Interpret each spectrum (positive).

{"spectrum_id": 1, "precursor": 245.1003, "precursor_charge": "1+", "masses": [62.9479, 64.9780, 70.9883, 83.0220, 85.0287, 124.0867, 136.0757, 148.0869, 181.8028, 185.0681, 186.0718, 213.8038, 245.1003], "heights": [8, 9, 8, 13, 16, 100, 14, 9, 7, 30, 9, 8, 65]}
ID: By mass alone: 148.0869 C8H10N3+, 136.0757 C8H10NO+, 124.0867 C6H10N3+. Ranked ion formulas (unconfirmed): C10H14N4NaO2+, score 0.09. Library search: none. RT 2.0 min.

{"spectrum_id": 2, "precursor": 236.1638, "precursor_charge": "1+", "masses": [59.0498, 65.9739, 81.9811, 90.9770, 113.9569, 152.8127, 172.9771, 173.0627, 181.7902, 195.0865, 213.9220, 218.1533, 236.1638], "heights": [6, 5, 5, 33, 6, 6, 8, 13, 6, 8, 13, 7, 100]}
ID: Tentative composition C14H22NO2+. RT 2.1 min.

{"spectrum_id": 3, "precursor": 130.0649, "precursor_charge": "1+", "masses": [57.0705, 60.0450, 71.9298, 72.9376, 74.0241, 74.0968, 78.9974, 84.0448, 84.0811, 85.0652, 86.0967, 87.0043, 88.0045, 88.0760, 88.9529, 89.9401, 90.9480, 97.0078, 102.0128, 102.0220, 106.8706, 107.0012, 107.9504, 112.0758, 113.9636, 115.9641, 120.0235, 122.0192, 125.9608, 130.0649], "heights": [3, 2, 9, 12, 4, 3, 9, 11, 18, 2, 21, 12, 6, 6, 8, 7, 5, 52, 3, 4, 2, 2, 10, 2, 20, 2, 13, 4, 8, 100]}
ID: Composition C9H8N+; not identified further. Possibly formed in the source. Much of the strong signal is not assigned to this ion. RT 2.4 min.

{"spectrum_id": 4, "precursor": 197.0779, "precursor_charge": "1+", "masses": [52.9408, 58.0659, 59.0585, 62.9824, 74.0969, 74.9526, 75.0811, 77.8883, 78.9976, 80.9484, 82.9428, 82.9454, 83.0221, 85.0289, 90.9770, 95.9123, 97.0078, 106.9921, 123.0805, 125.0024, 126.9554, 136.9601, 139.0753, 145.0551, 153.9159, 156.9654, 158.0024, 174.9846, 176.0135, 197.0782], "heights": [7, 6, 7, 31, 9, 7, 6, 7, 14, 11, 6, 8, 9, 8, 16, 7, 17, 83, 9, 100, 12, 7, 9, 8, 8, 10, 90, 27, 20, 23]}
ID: No formula scored well. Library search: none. RT 2.5 min.

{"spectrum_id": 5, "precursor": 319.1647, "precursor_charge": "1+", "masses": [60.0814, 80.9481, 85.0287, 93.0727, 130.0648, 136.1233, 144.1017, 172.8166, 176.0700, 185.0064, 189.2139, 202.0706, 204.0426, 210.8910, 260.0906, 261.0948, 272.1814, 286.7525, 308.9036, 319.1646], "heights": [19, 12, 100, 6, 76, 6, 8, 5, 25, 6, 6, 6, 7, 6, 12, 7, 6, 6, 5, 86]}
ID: Tentatively C[N+](C)(C)CC(CC(=O)[O-])OC(=O)Cc1c[nH]c2ccccc12 (C17H22N2O4, [M+H]+). (p = 0.59). RT 2.6 min.
Peak assignments: 60.0814 = C3H10N+; 85.0287 = C4H5O2+; 130.0648 = C9H8N+ (loss of C8H15NO4); 144.1017 = C7H14NO2+ (loss of C10H9NO2); 176.0700 = C10H10NO2+ (loss of C7H13NO2); 260.0906 = C14H14NO4+ (loss of C3H9N); 319.1646 = precursor
Candidates for C17H22N2O4 [M+H]+, with the chance of each: C[N+](C)(C)CC(CC(=O)[O-])OC(=O)Cc1c[nH]c2ccccc12 59%; none of these 41%

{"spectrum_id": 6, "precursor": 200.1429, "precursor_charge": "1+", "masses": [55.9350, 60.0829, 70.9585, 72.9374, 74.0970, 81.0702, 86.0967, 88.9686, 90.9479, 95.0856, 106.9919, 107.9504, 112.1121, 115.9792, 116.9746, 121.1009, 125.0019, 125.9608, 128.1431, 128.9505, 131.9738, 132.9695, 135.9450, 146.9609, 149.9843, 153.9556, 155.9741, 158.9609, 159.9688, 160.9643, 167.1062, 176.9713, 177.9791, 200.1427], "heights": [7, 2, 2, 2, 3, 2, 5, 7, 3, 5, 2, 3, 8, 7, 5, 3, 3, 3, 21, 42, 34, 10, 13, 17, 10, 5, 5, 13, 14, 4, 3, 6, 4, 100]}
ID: Reads as inorganic or metal-containing ion. (p = 0.80). RT 3.0 min.

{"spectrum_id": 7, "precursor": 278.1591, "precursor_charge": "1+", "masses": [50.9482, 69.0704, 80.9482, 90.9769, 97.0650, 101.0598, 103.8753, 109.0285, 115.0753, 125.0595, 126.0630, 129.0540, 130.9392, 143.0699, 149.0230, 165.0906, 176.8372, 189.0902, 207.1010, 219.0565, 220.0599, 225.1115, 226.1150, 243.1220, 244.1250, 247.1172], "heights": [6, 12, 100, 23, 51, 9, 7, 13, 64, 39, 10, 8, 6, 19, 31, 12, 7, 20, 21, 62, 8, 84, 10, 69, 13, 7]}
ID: Ion C12H24NO6+, likely [M+NH4]+ of C12H20O6; structure open. A better scan would help confirm this. (p = 0.92). RT 2.5 min.
Peak assignments: 69.0704 = C5H9+; 97.0650 = C6H9O+ (loss of C6H15NO5); 101.0598 = C5H9O2+ (loss of C7H15NO4); 109.0285 = C6H5O2+ (loss of C6H19NO4); 115.0753 = C6H11O2+ (loss of C6H13NO4); 125.0595 = C7H9O2+ (loss of C5H15NO4); 129.0540 = C6H9O3+ (loss of C6H15NO3); 143.0699 = C7H11O3+ (loss of C5H13NO3); 149.0230 = C8H5O3+ (loss of C4H19NO3); 165.0906 = C10H13O2+ (loss of C2H11NO4); 189.0902 = C12H13O2+ (loss of H11NO4); 207.1010 = C12H15O3+ (loss of H9NO3); 225.1115 = C12H17O4+ (loss of 2 H2O + NH3); 243.1220 = C12H19O5+ (loss of H2O + NH3); 247.1172 = C11H19O6+ (loss of CH5N)

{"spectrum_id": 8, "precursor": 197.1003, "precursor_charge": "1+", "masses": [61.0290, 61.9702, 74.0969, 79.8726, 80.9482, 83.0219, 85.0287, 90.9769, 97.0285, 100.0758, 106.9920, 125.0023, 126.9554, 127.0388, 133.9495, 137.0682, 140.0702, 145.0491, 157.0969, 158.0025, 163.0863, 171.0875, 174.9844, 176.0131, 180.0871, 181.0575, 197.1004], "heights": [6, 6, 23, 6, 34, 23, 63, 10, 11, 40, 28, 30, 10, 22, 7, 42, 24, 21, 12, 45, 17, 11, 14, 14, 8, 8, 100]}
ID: By mass alone: 100.0758 C5H10NO+. No formula scored well. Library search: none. RT 0.5 min.

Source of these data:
Sample origin: Homo sapiens
Instrument: Q Exactive
Material: blood plasma
Title: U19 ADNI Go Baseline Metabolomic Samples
